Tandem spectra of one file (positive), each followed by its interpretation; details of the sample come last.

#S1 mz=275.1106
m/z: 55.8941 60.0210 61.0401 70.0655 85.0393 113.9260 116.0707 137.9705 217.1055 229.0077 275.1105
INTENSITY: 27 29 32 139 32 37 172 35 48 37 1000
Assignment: Low-mass fragments fit 116.0707 C5H10NO2+, 85.0393 C3H5N2O+, 70.0655 C4H8N+. Commonly read as 70.0655 (proline immonium), though other structures fit. Eluted at 0.9 min.

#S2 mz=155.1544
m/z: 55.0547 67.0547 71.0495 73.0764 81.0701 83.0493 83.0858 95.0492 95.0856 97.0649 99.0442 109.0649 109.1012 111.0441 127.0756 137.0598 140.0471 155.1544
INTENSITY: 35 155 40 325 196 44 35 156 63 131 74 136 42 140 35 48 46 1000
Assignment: Best ion formula, uncertain: C9H19N2+. The call may need more than this one scan. Eluted at 1.2 min.

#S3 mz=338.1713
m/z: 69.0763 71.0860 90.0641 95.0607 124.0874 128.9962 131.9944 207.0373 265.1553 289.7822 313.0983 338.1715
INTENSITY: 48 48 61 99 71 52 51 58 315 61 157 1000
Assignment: Low-mass fragments fit 124.0874 C6H10N3+, 95.0607 C5H7N2+, 71.0860 C5H11+. Eluted at 1.3 min.

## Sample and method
Sample origin: Homo sapiens
Acquired on: Q Exactive
Study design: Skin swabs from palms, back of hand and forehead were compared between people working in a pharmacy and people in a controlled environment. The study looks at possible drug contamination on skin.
Sample: material: skin swab
Project: Pharm vs Control Skin study
